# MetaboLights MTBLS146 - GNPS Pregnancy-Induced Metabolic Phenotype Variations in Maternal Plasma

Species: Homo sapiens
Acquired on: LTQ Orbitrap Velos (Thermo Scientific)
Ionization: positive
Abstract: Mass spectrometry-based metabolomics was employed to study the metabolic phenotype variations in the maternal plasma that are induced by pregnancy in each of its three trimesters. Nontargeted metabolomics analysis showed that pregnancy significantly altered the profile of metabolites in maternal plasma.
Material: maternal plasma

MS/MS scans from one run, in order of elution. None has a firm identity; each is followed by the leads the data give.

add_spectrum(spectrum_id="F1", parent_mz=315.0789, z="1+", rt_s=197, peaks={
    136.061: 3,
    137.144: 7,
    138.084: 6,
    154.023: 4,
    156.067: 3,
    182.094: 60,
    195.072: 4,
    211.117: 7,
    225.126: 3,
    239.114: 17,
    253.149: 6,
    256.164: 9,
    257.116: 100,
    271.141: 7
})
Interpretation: Ion formula probably C10H16N2NaO8+. A better scan would help confirm this. Much of the strong signal is not assigned to this ion.

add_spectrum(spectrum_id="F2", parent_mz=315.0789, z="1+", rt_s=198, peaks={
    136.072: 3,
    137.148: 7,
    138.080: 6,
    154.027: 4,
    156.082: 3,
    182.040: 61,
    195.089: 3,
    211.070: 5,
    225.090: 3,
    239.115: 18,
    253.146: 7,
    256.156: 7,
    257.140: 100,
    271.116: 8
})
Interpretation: Ion formula probably C10H16N2NaO8+. A better scan would help confirm this. Much of the strong signal is not assigned to this ion.

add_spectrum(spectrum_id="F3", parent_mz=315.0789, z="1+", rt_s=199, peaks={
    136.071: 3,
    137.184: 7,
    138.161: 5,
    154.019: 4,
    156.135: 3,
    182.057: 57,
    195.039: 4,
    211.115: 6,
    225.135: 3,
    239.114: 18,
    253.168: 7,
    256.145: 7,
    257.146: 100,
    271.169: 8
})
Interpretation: The ion is C10H16N2NaO8+. A better scan would help confirm this. Much of the strong signal is not assigned to this ion.

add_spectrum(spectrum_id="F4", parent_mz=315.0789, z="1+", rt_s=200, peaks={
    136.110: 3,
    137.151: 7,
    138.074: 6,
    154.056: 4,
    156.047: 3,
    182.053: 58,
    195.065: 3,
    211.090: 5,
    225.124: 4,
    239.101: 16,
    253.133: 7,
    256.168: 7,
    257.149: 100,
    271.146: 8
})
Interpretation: The ion is C10H16N2NaO8+. A better scan would help confirm this. Much of the strong signal is not assigned to this ion.

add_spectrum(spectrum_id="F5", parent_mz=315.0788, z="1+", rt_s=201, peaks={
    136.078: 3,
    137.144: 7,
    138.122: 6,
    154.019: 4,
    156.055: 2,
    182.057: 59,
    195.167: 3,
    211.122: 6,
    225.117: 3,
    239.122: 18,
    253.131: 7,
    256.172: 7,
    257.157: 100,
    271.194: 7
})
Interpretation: The ion is C10H16N2NaO8+. A better scan would help confirm this. Much of the strong signal is not assigned to this ion.

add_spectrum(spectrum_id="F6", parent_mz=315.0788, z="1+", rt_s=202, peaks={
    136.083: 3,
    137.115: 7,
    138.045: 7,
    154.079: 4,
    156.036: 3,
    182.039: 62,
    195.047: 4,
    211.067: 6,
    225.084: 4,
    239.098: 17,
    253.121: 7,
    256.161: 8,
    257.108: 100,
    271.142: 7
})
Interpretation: Ion formula probably C10H16N2NaO8+. A better scan would help confirm this. Much of the strong signal is not assigned to this ion.

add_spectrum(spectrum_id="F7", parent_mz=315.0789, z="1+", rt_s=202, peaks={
    136.130: 4,
    137.123: 7,
    138.079: 6,
    154.040: 4,
    156.043: 3,
    182.043: (60, "C6H9NNaO4+"),
    195.032: 3,
    211.051: 6,
    225.186: 3,
    239.073: 18,
    253.100: 7,
    256.123: 8,
    257.085: 100,
    271.137: 9
})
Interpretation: [M+Na]+ of C10H16N2O8; best candidate, uncertain: EDTA, O=C(O)CN(CCN(CC(=O)O)CC(=O)O)CC(=O)O. A better scan would help confirm this.
Chance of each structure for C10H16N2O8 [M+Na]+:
- EDTA, O=C(O)CN(CCN(CC(=O)O)CC(=O)O)CC(=O)O: 68%
- other: 32%

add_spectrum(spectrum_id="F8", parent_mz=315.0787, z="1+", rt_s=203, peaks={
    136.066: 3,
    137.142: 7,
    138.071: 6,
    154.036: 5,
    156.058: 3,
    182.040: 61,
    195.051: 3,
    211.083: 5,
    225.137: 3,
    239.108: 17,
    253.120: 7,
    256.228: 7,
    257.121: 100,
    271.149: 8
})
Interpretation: Ion formula probably C10H16N2NaO8+. A better scan would help confirm this. Much of the strong signal is not assigned to this ion.

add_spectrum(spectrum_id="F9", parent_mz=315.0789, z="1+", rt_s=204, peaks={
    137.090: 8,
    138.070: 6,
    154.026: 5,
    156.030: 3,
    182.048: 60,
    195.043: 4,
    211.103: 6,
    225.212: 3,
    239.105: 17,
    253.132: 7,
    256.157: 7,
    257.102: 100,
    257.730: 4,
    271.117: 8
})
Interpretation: Ion formula probably C10H16N2NaO8+. A better scan would help confirm this. Much of the strong signal is not assigned to this ion.

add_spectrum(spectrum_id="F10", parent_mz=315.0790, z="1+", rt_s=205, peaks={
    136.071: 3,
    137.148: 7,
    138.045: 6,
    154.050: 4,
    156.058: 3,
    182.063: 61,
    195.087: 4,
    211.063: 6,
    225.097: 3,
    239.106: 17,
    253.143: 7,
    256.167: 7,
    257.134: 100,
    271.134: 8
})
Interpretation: Ion formula probably C10H16N2NaO8+. A better scan would help confirm this. Much of the strong signal is not assigned to this ion.

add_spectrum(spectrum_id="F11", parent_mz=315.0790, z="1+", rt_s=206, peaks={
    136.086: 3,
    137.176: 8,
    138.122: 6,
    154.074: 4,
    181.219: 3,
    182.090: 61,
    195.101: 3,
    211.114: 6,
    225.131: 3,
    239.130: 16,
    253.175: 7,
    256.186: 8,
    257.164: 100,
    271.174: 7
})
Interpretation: Ion formula probably C10H16N2NaO8+. A better scan would help confirm this. Much of the strong signal is not assigned to this ion.

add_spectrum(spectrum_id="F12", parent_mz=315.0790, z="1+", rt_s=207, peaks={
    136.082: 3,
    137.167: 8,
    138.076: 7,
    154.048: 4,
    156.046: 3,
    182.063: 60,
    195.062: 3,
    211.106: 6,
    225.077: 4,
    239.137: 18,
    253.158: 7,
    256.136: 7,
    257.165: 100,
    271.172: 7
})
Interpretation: Ion formula probably C10H16N2NaO8+. A better scan would help confirm this. Much of the strong signal is not assigned to this ion.

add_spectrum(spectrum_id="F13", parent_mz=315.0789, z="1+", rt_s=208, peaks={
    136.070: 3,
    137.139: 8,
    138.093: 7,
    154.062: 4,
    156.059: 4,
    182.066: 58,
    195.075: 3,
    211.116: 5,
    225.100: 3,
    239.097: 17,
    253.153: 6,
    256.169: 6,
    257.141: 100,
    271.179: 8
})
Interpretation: Ion formula probably C10H16N2NaO8+. A better scan would help confirm this. Much of the strong signal is not assigned to this ion.

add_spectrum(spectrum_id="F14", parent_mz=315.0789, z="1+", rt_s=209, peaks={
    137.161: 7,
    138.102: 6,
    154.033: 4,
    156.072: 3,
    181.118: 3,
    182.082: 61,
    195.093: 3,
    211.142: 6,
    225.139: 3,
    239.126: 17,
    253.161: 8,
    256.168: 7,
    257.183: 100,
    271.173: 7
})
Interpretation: The ion is C10H16N2NaO8+. A better scan would help confirm this. Much of the strong signal is not assigned to this ion.

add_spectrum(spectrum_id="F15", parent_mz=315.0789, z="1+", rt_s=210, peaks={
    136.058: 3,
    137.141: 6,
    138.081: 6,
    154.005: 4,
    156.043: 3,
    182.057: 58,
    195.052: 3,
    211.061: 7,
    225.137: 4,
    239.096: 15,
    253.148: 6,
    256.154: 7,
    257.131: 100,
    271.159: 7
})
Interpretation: Ion formula probably C10H16N2NaO8+. A better scan would help confirm this. Much of the strong signal is not assigned to this ion.

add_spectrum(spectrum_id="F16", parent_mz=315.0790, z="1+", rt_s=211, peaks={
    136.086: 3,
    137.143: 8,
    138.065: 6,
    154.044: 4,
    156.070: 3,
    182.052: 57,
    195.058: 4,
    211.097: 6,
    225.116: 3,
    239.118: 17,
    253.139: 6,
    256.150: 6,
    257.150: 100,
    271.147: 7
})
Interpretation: Ion formula probably C10H16N2NaO8+. A better scan would help confirm this. Much of the strong signal is not assigned to this ion.

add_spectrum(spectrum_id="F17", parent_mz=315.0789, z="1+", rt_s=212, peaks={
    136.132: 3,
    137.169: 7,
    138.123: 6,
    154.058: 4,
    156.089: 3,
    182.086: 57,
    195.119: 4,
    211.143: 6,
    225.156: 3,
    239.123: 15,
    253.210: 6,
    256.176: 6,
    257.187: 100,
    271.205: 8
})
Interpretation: The ion is C10H16N2NaO8+. A better scan would help confirm this. Much of the strong signal is not assigned to this ion.

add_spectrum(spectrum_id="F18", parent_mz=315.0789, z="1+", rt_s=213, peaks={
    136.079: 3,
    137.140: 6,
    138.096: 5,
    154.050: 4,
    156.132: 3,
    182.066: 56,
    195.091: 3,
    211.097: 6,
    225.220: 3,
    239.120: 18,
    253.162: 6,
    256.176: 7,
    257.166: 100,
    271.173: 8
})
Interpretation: Ion formula probably C10H16N2NaO8+. A better scan would help confirm this. Much of the strong signal is not assigned to this ion.

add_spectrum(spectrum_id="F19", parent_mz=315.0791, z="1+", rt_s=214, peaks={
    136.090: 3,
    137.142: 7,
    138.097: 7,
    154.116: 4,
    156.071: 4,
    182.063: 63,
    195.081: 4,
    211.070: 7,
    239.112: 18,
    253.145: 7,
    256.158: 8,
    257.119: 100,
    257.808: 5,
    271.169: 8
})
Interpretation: The ion is C10H16N2NaO8+. A better scan would help confirm this. Much of the strong signal is not assigned to this ion.

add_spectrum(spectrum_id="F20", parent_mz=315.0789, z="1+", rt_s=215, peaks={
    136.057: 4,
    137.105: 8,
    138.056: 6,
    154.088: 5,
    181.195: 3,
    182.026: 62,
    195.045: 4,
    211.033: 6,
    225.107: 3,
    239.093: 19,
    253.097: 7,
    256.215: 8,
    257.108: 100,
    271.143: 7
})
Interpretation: Ion formula probably C10H16N2NaO8+. A better scan would help confirm this. Much of the strong signal is not assigned to this ion.

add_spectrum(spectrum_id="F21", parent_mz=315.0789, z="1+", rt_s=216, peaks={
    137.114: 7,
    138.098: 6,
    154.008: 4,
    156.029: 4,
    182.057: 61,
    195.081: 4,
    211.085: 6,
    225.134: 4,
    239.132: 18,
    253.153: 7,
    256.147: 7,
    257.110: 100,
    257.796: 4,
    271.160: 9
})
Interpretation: The ion is C10H16N2NaO8+. A better scan would help confirm this. Much of the strong signal is not assigned to this ion.

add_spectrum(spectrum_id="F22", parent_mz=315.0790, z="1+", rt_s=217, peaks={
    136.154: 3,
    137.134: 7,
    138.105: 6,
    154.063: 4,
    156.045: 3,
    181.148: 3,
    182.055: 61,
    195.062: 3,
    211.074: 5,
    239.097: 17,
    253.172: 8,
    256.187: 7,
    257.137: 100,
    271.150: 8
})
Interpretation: Ion formula probably C10H16N2NaO8+. A better scan would help confirm this. Much of the strong signal is not assigned to this ion.

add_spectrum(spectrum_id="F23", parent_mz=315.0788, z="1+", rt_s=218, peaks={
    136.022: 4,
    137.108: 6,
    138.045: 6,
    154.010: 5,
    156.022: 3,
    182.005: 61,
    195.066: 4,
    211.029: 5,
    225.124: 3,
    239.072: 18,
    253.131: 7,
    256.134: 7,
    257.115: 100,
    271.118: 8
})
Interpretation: Ion formula probably C10H16N2NaO8+. A better scan would help confirm this. Much of the strong signal is not assigned to this ion.

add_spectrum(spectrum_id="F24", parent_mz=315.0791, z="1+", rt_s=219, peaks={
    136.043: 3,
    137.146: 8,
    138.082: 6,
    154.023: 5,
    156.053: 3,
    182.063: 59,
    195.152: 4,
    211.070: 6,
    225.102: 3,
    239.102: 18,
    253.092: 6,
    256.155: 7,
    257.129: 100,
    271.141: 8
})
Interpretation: Ion formula probably C10H16N2NaO8+. A better scan would help confirm this. Much of the strong signal is not assigned to this ion.

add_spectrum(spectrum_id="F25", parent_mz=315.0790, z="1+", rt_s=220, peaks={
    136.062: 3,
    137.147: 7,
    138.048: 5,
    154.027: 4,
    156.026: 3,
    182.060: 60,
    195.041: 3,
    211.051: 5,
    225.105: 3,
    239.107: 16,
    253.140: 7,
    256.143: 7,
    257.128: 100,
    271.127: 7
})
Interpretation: Ion formula probably C10H16N2NaO8+. A better scan would help confirm this. Much of the strong signal is not assigned to this ion.

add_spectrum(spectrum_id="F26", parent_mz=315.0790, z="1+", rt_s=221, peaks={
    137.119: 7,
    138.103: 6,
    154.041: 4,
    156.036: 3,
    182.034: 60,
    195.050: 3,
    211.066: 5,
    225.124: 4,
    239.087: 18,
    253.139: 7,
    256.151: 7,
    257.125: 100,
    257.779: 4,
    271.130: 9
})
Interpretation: Ion formula probably C10H16N2NaO8+. A better scan would help confirm this. Much of the strong signal is not assigned to this ion.

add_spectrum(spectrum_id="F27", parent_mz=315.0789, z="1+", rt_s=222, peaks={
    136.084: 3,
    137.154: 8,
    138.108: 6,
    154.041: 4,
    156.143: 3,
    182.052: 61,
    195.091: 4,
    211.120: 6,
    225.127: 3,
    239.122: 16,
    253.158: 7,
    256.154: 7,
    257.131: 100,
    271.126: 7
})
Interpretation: Ion formula probably C10H16N2NaO8+. A better scan would help confirm this. Much of the strong signal is not assigned to this ion.

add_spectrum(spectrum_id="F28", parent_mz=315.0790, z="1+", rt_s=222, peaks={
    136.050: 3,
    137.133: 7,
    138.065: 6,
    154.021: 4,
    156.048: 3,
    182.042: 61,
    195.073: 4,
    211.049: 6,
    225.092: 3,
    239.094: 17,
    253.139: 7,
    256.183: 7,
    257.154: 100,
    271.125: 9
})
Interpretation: Ion formula probably C10H16N2NaO8+. A better scan would help confirm this. Much of the strong signal is not assigned to this ion.

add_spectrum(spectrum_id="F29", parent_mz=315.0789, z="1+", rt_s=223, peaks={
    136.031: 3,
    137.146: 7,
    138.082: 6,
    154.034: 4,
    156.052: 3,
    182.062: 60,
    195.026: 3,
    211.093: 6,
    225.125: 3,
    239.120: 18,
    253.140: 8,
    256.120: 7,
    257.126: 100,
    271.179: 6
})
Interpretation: Ion formula probably C10H16N2NaO8+. A better scan would help confirm this. Much of the strong signal is not assigned to this ion.
